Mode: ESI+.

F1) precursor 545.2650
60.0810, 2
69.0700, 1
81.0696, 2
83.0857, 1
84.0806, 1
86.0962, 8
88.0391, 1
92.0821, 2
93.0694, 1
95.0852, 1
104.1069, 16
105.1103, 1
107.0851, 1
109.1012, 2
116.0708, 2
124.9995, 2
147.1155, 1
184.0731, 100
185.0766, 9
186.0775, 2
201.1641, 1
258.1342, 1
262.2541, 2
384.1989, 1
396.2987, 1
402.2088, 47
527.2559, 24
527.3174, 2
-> Losses from the precursor: H2O to 527.2559. Fragments with one fitting formula: 104.1069 C5H14NO+, 86.0962 C5H12N+. Commonly read as 104.1069 (choline), though other structures fit. No confident formula. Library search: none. Observed at 13.7 min.

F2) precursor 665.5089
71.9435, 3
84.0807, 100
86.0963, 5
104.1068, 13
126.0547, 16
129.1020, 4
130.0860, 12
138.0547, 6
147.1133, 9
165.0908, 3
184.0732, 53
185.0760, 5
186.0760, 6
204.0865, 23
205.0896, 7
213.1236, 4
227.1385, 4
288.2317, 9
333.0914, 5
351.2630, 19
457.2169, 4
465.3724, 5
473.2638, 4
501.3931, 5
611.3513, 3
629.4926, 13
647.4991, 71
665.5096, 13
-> Losses from the precursor: H2O to 647.4991. Fragments with one fitting formula: 138.0547 C7H8NO2+, 130.0860 C6H12NO2+, 126.0547 C6H8NO2+, 104.1068 C5H14NO+, 86.0963 C5H12N+, 84.0807 C5H10N+. Commonly read as 84.0807 (lysine or pipecolate immonium), though other structures fit. No confident formula. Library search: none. Observed at 13.8 min.

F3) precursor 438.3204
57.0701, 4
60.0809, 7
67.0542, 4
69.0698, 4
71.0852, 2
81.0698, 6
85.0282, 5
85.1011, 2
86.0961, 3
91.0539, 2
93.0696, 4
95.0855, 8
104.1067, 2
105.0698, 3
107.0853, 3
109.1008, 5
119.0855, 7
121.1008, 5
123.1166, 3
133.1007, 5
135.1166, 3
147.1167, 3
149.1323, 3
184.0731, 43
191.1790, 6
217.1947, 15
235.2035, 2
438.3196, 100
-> Fragments with one fitting formula: 149.1323 C11H17+, 147.1167 C11H15+, 135.1166 C10H15+, 133.1007 C10H13+, 123.1166 C9H15+, 121.1008 C9H13+, 119.0855 C9H11+, 109.1008 C8H13+, 107.0853 C8H11+, 105.0698 C8H9+, 104.1067 C5H14NO+, 95.0855 C7H11+, 93.0696 C7H9+, 91.0539 C7H7+, 86.0961 C5H12N+, 85.0282 C4H5O2+, 81.0698 C6H9+, 71.0852 C5H11+, 69.0698 C5H9+, 67.0542 C5H7+, 60.0809 C3H10N+, 57.0701 C4H9+. No confident formula. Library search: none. Observed at 13.7 min.

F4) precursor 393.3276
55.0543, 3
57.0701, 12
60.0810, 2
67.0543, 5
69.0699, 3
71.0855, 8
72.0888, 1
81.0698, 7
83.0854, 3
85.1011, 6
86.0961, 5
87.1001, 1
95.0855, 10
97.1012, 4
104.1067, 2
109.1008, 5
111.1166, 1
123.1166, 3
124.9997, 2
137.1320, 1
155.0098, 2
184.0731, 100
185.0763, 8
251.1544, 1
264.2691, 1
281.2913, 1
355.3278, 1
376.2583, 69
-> Fragments with one fitting formula: 109.1008 C8H13+, 95.0855 C7H11+, 86.0961 C5H12N+, 85.1011 C6H13+, 81.0698 C6H9+, 71.0855 C5H11+, 57.0701 C4H9+. No confident formula. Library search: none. Observed at 14.0 min.

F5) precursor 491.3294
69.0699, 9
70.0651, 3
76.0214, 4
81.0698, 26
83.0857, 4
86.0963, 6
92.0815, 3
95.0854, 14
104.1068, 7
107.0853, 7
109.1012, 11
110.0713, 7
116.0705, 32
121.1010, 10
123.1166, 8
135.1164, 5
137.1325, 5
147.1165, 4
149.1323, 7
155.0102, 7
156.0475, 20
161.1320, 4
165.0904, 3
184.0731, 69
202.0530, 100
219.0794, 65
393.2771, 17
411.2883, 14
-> Fragments with one fitting formula: 149.1323 C11H17+, 137.1325 C10H17+, 123.1166 C9H15+, 121.1010 C9H13+, 116.0705 C5H10NO2+, 110.0713 C5H8N3+, 109.1012 C8H13+, 107.0853 C8H11+, 104.1068 C5H14NO+, 95.0854 C7H11+, 86.0963 C5H12N+, 81.0698 C6H9+, 69.0699 C5H9+. No confident formula. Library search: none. Observed at 13.7 min.

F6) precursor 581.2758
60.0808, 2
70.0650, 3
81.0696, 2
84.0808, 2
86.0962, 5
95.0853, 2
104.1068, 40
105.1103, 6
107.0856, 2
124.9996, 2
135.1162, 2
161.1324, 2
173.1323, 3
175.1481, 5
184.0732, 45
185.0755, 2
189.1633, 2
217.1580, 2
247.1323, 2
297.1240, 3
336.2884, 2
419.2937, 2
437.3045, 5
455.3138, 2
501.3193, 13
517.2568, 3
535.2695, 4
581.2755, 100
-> Losses from the precursor: SO3 to 501.3193. Fragments with one fitting formula: 173.1323 C13H17+, 104.1068 C5H14NO+, 86.0962 C5H12N+, 70.0650 C4H8N+. Commonly read as 104.1068 (choline), though other structures fit. No confident formula. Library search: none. Observed at 13.7 min.

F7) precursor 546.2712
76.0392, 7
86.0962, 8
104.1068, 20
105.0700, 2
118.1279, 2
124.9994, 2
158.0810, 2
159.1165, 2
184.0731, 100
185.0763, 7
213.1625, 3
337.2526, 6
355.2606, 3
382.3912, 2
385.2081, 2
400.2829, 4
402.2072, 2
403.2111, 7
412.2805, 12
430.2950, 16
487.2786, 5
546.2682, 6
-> Fragments with one fitting formula: 104.1068 C5H14NO+, 86.0962 C5H12N+, 76.0392 C2H6NO2+. Commonly read as 104.1068 (choline), though other structures fit. No confident formula. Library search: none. Observed at 13.8 min.

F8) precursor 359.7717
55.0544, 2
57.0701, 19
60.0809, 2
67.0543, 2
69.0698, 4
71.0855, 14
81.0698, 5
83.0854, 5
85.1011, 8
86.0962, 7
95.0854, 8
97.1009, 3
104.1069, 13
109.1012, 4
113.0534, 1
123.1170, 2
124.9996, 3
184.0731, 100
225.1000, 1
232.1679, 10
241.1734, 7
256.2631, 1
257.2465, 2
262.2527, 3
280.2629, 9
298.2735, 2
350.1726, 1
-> Fragments with one fitting formula: 104.1069 C5H14NO+, 95.0854 C7H11+, 86.0962 C5H12N+, 85.1011 C6H13+, 81.0698 C6H9+, 71.0855 C5H11+, 57.0701 C4H9+. No confident formula. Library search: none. Observed at 14.1 min.

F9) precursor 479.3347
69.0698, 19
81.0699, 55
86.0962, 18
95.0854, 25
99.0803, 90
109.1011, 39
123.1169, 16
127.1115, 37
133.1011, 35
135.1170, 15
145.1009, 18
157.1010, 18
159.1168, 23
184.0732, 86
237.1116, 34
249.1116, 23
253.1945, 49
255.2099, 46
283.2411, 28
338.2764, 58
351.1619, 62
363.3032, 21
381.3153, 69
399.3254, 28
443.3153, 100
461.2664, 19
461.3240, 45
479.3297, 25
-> Losses from the precursor: H2O to 461.3240, 2 H2O to 443.3153. Fragments with one fitting formula: 159.1168 C12H15+, 157.1010 C12H13+, 145.1009 C11H13+, 135.1170 C10H15+, 133.1011 C10H13+, 127.1115 C8H15O+, 123.1169 C9H15+, 109.1011 C8H13+, 99.0803 C6H11O+, 95.0854 C7H11+, 86.0962 C5H12N+, 81.0699 C6H9+, 69.0698 C5H9+. No confident formula. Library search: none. Observed at 13.7 min.

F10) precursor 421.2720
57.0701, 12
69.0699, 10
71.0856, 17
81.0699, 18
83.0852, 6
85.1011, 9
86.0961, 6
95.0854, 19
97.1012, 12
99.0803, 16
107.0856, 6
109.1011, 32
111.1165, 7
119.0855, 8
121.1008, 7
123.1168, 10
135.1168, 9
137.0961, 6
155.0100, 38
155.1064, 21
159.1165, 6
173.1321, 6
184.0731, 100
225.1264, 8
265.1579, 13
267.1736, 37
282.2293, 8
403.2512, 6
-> Fragments with one fitting formula: 173.1321 C13H17+, 159.1165 C12H15+, 155.1064 C9H15O2+, 137.0961 C9H13O+, 135.1168 C10H15+, 123.1168 C9H15+, 121.1008 C9H13+, 119.0855 C9H11+, 111.1165 C8H15+, 109.1011 C8H13+, 107.0856 C8H11+, 99.0803 C6H11O+, 97.1012 C7H13+, 95.0854 C7H11+, 86.0961 C5H12N+, 85.1011 C6H13+, 83.0852 C6H11+, 81.0699 C6H9+, 71.0856 C5H11+, 69.0699 C5H9+, 57.0701 C4H9+. No confident formula. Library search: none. Observed at 13.7 min.

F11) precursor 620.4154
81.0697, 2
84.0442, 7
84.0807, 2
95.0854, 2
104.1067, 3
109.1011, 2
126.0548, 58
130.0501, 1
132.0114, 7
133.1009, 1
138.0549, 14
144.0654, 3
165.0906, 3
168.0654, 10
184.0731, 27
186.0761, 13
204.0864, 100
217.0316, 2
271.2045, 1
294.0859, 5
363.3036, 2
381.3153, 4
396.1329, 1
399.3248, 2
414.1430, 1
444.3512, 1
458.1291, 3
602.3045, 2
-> Ion formula probably C35H58NO8+. Observed at 13.6 min.
Peaks: 84.0442: C4H6NO+; 126.0548: C6H8NO2+; 138.0549: C7H8NO2+; 168.0654: C8H10NO3+; 184.0731: C9H12O4+•; 186.0761: C8H12NO4+; 204.0864: C8H14NO5+; 381.3153: C27H41O+

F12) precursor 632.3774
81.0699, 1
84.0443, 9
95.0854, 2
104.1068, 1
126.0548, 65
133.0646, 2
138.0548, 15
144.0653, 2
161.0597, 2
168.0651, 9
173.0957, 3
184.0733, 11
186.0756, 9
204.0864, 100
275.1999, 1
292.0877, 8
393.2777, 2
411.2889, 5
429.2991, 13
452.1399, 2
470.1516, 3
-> Ion formula probably C35H54NO9+. Observed at 13.7 min.
Peaks: 84.0443: C4H6NO+; 126.0548: C6H8NO2+; 138.0548: C7H8NO2+; 168.0651: C8H10NO3+; 184.0733: C9H12O4+•; 186.0756: C8H12NO4+; 204.0864: C8H14NO5+; 411.2889: C27H39O3+; 429.2991: C27H41O4+

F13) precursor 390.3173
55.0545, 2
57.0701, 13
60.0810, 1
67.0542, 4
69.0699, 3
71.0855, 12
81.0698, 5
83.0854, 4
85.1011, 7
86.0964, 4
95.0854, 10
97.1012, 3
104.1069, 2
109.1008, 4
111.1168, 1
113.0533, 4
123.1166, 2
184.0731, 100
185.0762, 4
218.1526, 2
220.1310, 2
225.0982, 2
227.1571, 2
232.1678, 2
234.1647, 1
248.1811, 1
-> Fragments with one fitting formula: 95.0854 C7H11+, 85.1011 C6H13+, 71.0855 C5H11+, 57.0701 C4H9+. No confident formula. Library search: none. Observed at 14.1 min.

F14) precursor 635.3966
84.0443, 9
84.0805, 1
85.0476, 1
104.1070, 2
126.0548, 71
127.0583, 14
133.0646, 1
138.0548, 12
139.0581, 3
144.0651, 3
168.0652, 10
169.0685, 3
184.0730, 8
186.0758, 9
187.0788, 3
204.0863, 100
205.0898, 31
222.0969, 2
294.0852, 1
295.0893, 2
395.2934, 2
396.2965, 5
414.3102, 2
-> Fragments with one fitting formula: 168.0652 C8H10NO3+, 138.0548 C7H8NO2+, 126.0548 C6H8NO2+, 84.0443 C4H6NO+. No confident formula. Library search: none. Observed at 13.8 min.

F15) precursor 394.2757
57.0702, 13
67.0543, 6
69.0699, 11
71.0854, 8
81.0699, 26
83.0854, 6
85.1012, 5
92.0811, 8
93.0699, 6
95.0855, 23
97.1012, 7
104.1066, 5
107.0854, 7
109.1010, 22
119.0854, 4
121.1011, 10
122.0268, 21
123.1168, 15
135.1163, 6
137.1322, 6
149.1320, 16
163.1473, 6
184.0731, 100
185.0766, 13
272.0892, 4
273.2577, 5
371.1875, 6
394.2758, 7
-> Fragments with one fitting formula: 163.1473 C12H19+, 149.1320 C11H17+, 137.1322 C10H17+, 135.1163 C10H15+, 123.1168 C9H15+, 121.1011 C9H13+, 109.1010 C8H13+, 107.0854 C8H11+, 104.1066 C5H14NO+, 97.1012 C7H13+, 95.0855 C7H11+, 93.0699 C7H9+, 83.0854 C6H11+, 81.0699 C6H9+, 71.0854 C5H11+, 69.0699 C5H9+, 67.0543 C5H7+, 57.0702 C4H9+. No confident formula. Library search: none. Observed at 14.1 min.

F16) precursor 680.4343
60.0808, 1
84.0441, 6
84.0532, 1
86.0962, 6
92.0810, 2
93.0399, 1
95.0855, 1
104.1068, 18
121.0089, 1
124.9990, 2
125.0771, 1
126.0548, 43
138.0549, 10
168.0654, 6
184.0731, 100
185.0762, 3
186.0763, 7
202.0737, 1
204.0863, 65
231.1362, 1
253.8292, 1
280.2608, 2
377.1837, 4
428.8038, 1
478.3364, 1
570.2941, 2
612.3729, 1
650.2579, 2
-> Fragments with one fitting formula: 168.0654 C8H10NO3+, 138.0549 C7H8NO2+, 126.0548 C6H8NO2+, 104.1068 C5H14NO+, 86.0962 C5H12N+, 84.0441 C4H6NO+. Commonly read as 104.1068 (choline), though other structures fit. No confident formula. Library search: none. Observed at 13.9 min.

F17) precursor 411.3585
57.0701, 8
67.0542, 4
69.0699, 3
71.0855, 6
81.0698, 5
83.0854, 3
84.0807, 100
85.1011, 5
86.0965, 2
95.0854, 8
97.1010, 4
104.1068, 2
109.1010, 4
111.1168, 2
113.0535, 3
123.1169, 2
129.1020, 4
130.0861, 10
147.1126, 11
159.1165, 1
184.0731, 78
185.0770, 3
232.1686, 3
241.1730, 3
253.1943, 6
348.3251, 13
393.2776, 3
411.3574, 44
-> Fragments with one fitting formula: 147.1126 C6H15N2O2+, 130.0861 C6H12NO2+, 95.0854 C7H11+, 84.0807 C5H10N+, 81.0698 C6H9+, 71.0855 C5H11+, 57.0701 C4H9+. Commonly read as 84.0807 (lysine or pipecolate immonium), though other structures fit. No confident formula. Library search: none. Observed at 13.9 min.

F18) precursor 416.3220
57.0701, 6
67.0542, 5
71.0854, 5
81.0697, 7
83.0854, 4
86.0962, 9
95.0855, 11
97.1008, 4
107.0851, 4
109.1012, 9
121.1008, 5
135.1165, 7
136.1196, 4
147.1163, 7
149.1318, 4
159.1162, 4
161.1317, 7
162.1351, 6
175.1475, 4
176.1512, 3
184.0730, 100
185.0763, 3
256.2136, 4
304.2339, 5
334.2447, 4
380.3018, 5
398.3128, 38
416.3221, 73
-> Losses from the precursor: H2O to 398.3128. Fragments with one fitting formula: 161.1317 C12H17+, 147.1163 C11H15+, 135.1165 C10H15+, 121.1008 C9H13+, 109.1012 C8H13+, 95.0855 C7H11+, 86.0962 C5H12N+, 81.0697 C6H9+, 67.0542 C5H7+, 57.0701 C4H9+. No confident formula. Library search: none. Observed at 13.7 min.

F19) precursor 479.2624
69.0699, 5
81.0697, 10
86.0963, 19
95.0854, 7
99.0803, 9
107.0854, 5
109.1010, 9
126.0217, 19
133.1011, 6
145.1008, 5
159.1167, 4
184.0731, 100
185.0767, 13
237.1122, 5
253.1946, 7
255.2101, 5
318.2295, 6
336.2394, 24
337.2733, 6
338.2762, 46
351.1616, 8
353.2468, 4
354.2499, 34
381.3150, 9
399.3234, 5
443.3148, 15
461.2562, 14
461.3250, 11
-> Fragments with one fitting formula: 145.1008 C11H13+, 133.1011 C10H13+, 109.1010 C8H13+, 99.0803 C6H11O+, 95.0854 C7H11+, 86.0963 C5H12N+, 81.0697 C6H9+. No confident formula. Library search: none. Observed at 13.7 min.

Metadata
Species: Homo sapiens
Preparation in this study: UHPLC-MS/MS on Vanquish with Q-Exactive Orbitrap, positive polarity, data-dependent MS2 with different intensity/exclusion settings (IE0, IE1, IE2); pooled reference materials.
Material: meconium
Method: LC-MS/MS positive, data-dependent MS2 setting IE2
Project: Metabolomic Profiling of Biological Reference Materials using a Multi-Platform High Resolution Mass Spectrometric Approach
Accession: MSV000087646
